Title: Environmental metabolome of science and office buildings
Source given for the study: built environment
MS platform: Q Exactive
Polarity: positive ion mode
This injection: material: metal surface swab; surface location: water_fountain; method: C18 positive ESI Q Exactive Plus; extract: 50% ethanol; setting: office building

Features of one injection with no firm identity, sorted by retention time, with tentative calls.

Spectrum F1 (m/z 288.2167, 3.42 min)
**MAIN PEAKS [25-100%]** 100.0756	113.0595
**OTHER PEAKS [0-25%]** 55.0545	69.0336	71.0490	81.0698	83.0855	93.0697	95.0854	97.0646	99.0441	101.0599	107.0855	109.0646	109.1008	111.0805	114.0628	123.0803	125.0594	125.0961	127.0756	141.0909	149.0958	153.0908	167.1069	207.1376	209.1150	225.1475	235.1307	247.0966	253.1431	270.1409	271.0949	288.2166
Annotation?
Tentative composition C15H30NO4+. Estimated probability 0.81.
Assigned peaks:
- 288.2166: C15H30NO4+ (precursor)
- 225.1475: C13H21O3+ loss of C2H9NO
- 207.1376: C13H19O2+ loss of C2H11NO2
- 153.0908: C9H13O2+
- 149.0958: C10H13O+
- 141.0909: C8H13O2+
- 127.0756: C7H11O2+
- 125.0961: C8H13O+
- 125.0594: C7H9O2+
- 123.0803: C8H11O+
- 113.0595: C6H9O2+
- 111.0805: C7H11O+
- 109.1008: C8H13+
- 109.0646: C7H9O+
- 107.0855: C8H11+
- 101.0599: C5H9O2+
- 99.0441: C5H7O2+
- 97.0646: C6H9O+
- 95.0854: C7H11+
- 93.0697: C7H9+
- 83.0855: C6H11+
- 81.0698: C6H9+
- 71.0490: C4H7O+
- 69.0336: C4H5O+
- 55.0545: C4H7+

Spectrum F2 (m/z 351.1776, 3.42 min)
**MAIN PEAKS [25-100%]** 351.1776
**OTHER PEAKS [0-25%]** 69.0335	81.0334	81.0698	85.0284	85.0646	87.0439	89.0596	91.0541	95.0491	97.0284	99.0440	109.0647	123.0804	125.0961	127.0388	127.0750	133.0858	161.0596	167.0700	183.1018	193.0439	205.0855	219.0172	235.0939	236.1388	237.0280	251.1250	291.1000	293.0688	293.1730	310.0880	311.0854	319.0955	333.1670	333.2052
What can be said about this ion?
C17H28NaO6+; most likely C17H28O6 as [M+Na]+. No structure assigned. Estimated probability 0.92.
Assigned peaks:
- 351.1776: C17H28NaO6+ (precursor)
- 333.1670: C17H26NaO5+ loss of H2O
- 251.1250: C12H20NaO4+
- 235.0939: C11H16NaO4+
- 183.1018: C10H15O3+
- 167.0700: C9H11O3+
- 161.0596: C10H9O2+
- 133.0858: C6H13O3+
- 127.0750: C7H11O2+
- 127.0388: C6H7O3+
- 125.0961: C8H13O+
- 123.0804: C8H11O+
- 109.0647: C7H9O+
- 99.0440: C5H7O2+
- 97.0284: C5H5O2+
- 95.0491: C6H7O+
- 91.0541: C7H7+
- 89.0596: C4H9O2+
- 87.0439: C4H7O2+
- 85.0646: C5H9O+
- 85.0284: C4H5O2+
- 81.0698: C6H9+
- 81.0334: C5H5O+
- 69.0335: C4H5O+

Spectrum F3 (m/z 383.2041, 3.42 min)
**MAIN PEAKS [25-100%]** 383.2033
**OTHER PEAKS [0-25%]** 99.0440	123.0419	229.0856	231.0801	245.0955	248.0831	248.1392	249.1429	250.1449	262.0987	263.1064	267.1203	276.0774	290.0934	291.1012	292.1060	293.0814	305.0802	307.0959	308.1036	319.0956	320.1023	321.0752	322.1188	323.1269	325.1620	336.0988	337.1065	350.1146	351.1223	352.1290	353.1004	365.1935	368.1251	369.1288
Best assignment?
Tentative composition C18H32NaO7+. A better scan would help confirm this.

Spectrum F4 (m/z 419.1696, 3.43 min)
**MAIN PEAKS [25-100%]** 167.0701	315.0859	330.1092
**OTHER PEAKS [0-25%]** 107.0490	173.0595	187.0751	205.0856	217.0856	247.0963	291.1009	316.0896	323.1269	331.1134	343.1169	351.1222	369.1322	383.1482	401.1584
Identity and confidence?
Likely syringaresinol, COc1cc(C2OCC3C(c4cc(OC)c(O)c(OC)c4)OCC23)cc(OC)c1O or a close isomer (C22H26O8, [M+H]+). Estimated probability 0.80.
Assigned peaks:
- 401.1584: C22H25O7+ loss of H2O
- 383.1482: C22H23O6+ loss of 2 H2O
- 369.1322: C21H21O6+ loss of CH6O2
- 351.1222: C21H19O5+ loss of CH8O3
- 343.1169: C19H19O6+ loss of C3H8O2
- 330.1092: C18H18O6+•
- 323.1269: C20H19O4+ loss of C2H8O4
- 315.0859: C17H15O6+
- 291.1009: C19H15O3+
- 247.0963: C14H15O4+
- 217.0856: C13H13O3+
- 205.0856: C12H13O3+
- 187.0751: C12H11O2+
- 173.0595: C11H9O2+
- 167.0701: C9H11O3+
- 107.0490: C7H7O+
Possible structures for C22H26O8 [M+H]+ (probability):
- 0.43 syringaresinol, COc1cc(C2OCC3C(c4cc(OC)c(O)c(OC)c4)OCC23)cc(OC)c1O
- 0.57 other

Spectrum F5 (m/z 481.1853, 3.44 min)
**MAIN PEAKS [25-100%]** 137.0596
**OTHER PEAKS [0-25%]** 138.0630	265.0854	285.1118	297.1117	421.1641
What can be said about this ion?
Tentative composition C27H29O8+. Estimated probability 0.86.
Assigned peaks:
- 421.1641: C25H25O6+ loss of C2H4O2
- 297.1117: C18H17O4+
- 285.1118: C17H17O4+
- 265.0854: C17H13O3+
- 137.0596: C8H9O2+

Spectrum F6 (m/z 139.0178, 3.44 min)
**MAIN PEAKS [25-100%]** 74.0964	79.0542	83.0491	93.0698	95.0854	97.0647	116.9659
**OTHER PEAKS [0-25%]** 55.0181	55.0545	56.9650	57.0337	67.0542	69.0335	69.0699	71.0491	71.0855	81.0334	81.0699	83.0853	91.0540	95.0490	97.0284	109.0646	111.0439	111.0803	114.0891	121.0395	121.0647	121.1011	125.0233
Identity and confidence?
Fragments with one fitting formula: 57.0337 C3H5O+, 55.0545 C4H7+.

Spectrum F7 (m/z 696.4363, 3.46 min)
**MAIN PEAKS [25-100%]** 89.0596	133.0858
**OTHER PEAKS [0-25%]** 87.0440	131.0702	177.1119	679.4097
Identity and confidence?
[M+NH4]+ of C30H62O16, probably HO-PEG15-OH, OCCOCCOCCOCCOCCOCCOCCOCCOCCOCCOCCOCCOCCOCCOCCO. Estimated probability 0.89.
Assigned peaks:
- 679.4097: C30H63O16+ loss of NH3
- 177.1119: C8H17O4+ from *CCOCCOCCOCCO
- 133.0858: C6H13O3+ from *CCOCCOCCO
- 131.0702: C6H11O3+
- 89.0596: C4H9O2+ from *CCOCCO
- 87.0440: C4H7O2+
Possible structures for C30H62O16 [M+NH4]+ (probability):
- 0.89 HO-PEG15-OH, OCCOCCOCCOCCOCCOCCOCCOCCOCCOCCOCCOCCOCCOCCOCCO
- 0.11 other

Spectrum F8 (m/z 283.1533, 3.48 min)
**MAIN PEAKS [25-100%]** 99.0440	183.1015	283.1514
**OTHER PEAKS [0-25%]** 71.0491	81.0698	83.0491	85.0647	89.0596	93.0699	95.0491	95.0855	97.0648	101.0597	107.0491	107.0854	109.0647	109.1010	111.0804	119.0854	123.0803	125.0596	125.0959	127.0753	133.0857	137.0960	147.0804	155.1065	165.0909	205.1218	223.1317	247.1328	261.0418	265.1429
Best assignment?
Precursor loses H2O to 265.1429, C6H10O4 to 137.0960. Fragments with one fitting formula: 165.0909 C10H13O2+, 155.1065 C9H15O2+, 137.0960 C9H13O+, 125.0596 C7H9O2+, 123.0803 C8H11O+, 119.0854 C9H11+, 109.0647 C7H9O+, 107.0854 C8H11+, 101.0597 C5H9O2+, 99.0440 C5H7O2+, 97.0648 C6H9O+, 95.0855 C7H11+, 95.0491 C6H7O+, 93.0699 C7H9+, 89.0596 C4H9O2+, 83.0491 C5H7O+, 81.0698 C6H9+, 71.0491 C4H7O+.

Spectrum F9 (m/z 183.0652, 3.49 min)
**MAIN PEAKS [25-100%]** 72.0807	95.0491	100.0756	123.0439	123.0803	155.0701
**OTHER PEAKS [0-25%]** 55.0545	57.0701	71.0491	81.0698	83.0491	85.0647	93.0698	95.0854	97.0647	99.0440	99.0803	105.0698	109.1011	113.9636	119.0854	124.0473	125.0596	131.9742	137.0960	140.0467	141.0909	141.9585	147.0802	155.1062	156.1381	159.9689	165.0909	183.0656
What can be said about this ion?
[M+H]+ of C9H10O4; a weak lead is Syringaldehyde, COc1cc(C=O)cc(OC)c1O or something close to it. Estimated probability 0.54.
Assigned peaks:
- 183.0656: C9H11O4+ (precursor)
- 155.0701: C8H11O3+ loss of CO
- 140.0467: C7H8O3+•
- 125.0596: C7H9O2+ loss of C2H2O2
- 123.0439: C7H7O2+ loss of C2H4O2
- 105.0698: C8H9+ loss of CH2O4
- 99.0803: C6H11O+ loss of C3O3
- 99.0440: C5H7O2+ loss of C4H4O2
- 97.0647: C6H9O+ loss of C3H2O3
- 95.0854: C7H11+ loss of C2O4
- 95.0491: C6H7O+ loss of C3H4O3
- 93.0698: C7H9+ loss of C2H2O4
- 85.0647: C5H9O+ loss of C4H2O3
- 83.0491: C5H7O+
- 81.0698: C6H9+
- 71.0491: C4H7O+
- 55.0545: C4H7+
Possible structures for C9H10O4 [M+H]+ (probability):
- 0.32 Syringaldehyde, COc1cc(C=O)cc(OC)c1O
- 0.68 other

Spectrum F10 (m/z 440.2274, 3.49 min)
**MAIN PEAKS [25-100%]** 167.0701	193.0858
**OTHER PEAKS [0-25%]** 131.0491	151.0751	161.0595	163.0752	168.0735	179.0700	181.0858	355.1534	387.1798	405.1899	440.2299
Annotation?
[M+NH4]+ of C22H30O8; best candidate, uncertain: 5,5'-Dimethoxysecoisolariciresinol, COc1cc(CC(CO)C(CO)Cc2cc(OC)c(O)c(OC)c2)cc(OC)c1O. Likely class: Dibenzylbutane lignans. Estimated probability 0.54.
Assigned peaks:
- 440.2299: C22H34NO8+ (precursor)
- 405.1899: C22H29O7+ loss of H2O + NH3
- 387.1798: C22H27O6+ loss of 2 H2O + NH3
- 355.1534: C21H23O5+ loss of CH11NO3
- 193.0858: C11H13O3+
- 181.0858: C10H13O3+
- 179.0700: C10H11O3+
- 167.0701: C9H11O3+
- 163.0752: C10H11O2+
- 161.0595: C10H9O2+
- 151.0751: C9H11O2+
- 131.0491: C9H7O+
Possible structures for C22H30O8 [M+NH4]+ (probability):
- 0.54 5,5'-Dimethoxysecoisolariciresinol, COc1cc(CC(CO)C(CO)Cc2cc(OC)c(O)c(OC)c2)cc(OC)c1O
- 0.46 other

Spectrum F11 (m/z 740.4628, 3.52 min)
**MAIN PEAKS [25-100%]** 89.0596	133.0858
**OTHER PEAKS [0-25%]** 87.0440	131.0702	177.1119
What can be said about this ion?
[M+NH4]+ of C32H66O17, probably HO-PEG16-OH, OCCOCCOCCOCCOCCOCCOCCOCCOCCOCCOCCOCCOCCOCCOCCOCCO. Estimated probability 0.84.
Assigned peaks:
- 177.1119: C8H17O4+ from *CCOCCOCCOCCO
- 133.0858: C6H13O3+ from *CCOCCOCCO
- 131.0702: C6H11O3+
- 89.0596: C4H9O2+ from *CCOCCO
- 87.0440: C4H7O2+
Possible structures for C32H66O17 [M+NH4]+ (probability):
- 0.84 HO-PEG16-OH, OCCOCCOCCOCCOCCOCCOCCOCCOCCOCCOCCOCCOCCOCCOCCOCCO
- 0.16 other

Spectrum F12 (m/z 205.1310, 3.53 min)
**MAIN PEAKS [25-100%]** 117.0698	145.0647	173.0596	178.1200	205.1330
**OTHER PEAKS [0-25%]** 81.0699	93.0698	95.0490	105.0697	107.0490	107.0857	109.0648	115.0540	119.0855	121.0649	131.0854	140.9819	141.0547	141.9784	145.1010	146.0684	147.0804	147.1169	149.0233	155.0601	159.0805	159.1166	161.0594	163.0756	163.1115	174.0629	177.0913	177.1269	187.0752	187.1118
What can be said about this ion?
Precursor loses HCN to 178.1200. Fragments with one fitting formula: 109.0648 C7H9O+, 81.0699 C6H9+.

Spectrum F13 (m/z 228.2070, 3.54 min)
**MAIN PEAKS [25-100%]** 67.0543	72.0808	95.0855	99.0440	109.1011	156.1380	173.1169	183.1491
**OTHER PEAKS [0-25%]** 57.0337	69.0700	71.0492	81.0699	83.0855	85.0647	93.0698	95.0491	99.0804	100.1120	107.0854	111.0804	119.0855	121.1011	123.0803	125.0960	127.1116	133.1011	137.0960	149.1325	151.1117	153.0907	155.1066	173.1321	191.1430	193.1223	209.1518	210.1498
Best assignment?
Tentative composition C12H26N3O+. This spectrum alone may not be enough to confirm it. Estimated probability 0.80.
Assigned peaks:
- 183.1491: C10H19N2O+ loss of C2H7N
- 156.1380: C9H18NO+ loss of C3H8N2
- 149.1325: C11H17+ loss of CH9N3O
- 127.1116: C8H15O+
- 125.0960: C8H13O+
- 123.0803: C8H11O+
- 121.1011: C9H13+
- 119.0855: C9H11+
- 111.0804: C7H11O+
- 109.1011: C8H13+
- 107.0854: C8H11+
- 100.1120: C6H14N+
- 99.0804: C6H11O+
- 95.0855: C7H11+
- 95.0491: C6H7O+
- 93.0698: C7H9+
- 85.0647: C5H9O+
- 83.0855: C6H11+
- 81.0699: C6H9+
- 72.0808: C4H10N+
- 71.0492: C4H7O+
- 69.0700: C5H9+
- 67.0543: C5H7+
- 57.0337: C3H5O+

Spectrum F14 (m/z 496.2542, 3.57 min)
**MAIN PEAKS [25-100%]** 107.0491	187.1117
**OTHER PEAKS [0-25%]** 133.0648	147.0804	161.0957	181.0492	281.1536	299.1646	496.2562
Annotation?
[M+NH4]+ of C25H34O9; a weak lead is OCC1OC(OC(CCc2ccc(O)cc2)CC(O)CCc2ccc(O)cc2)C(O)C(O)C1O or something close to it. Estimated probability 0.52.
Assigned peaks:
- 496.2562: C25H38NO9+ (precursor)
- 299.1646: C19H23O3+
- 187.1117: C13H15O+
- 181.0492: C9H9O4+
- 161.0957: C11H13O+
- 147.0804: C10H11O+
- 133.0648: C9H9O+
- 107.0491: C7H7O+
Possible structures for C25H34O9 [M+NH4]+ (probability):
- 0.52 OCC1OC(OC(CCc2ccc(O)cc2)CC(O)CCc2ccc(O)cc2)C(O)C(O)C1O
- 0.06 OCC1OC(OC(CCc2ccc(O)cc2)C(O)CCCc2ccc(O)cc2)C(O)C(O)C1O
- 0.42 other

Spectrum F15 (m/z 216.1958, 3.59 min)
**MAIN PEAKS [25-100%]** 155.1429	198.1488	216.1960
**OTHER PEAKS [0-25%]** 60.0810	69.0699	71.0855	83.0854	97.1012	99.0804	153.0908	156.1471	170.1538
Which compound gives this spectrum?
C12H26NO2+; most likely C12H25NO2 as [M+H]+. No structure assigned. Estimated probability 0.85.
Assigned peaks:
- 216.1960: C12H26NO2+ (precursor)
- 170.1538: C10H20NO+ loss of C2H6O
- 155.1429: C10H19O+ loss of C2H7NO
- 99.0804: C6H11O+
- 97.1012: C7H13+
- 83.0854: C6H11+
- 71.0855: C5H11+
- 69.0699: C5H9+
- 60.0810: C3H10N+
